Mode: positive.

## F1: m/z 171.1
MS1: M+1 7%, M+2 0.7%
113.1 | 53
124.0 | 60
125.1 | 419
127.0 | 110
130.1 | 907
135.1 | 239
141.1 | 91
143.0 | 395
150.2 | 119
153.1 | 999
Ion formula probably C9H19N2O+. A better scan would help confirm this. Elutes at 1258 s. CE 35.

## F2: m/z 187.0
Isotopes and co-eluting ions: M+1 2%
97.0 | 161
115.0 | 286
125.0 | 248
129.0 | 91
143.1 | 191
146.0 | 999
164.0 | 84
Likely inorganic or metal-containing ion. A better scan would help confirm this. (p = 0.78). Elutes at 1275 s. CE 35.

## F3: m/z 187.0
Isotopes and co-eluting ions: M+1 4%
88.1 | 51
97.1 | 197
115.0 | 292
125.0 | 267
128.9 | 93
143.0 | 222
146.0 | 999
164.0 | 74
Likely inorganic or metal-containing ion. A better scan would help confirm this. (p = 0.78). Elutes at 1277 s. CE 35.

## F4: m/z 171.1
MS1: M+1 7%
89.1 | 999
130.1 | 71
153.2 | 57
Ion formula probably C9H19N2O+. A better scan would help confirm this. Elutes at 1277 s. CE 35.

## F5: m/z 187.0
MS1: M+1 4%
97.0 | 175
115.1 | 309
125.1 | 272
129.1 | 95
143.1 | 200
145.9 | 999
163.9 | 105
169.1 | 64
Likely inorganic or metal-containing ion. A better scan would help confirm this. (p = 0.78). Elutes at 1279 s. CE 35.

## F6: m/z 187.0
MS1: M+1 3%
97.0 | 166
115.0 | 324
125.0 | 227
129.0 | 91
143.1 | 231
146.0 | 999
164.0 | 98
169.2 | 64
Likely inorganic or metal-containing ion. (p = 0.80). Elutes at 1282 s. CE 35.

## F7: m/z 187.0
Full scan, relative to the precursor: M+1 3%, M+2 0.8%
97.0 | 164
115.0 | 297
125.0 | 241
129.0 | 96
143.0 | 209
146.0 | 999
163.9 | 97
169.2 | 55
Likely inorganic or metal-containing ion. A better scan would help confirm this. (p = 0.78). Elutes at 1285 s. CE 35.

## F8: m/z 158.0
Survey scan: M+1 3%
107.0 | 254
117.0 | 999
Likely inorganic or metal-containing ion. A better scan would help confirm this. (p = 0.78). Elutes at 1373 s. CE 35.

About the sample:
Listed for the study as a whole: Physcomitrium patens, blank sample
Instrument: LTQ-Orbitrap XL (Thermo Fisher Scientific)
Sample metadata: tissue: gametophore; treatment: 18O treatment; strain: Gransden
Dataset: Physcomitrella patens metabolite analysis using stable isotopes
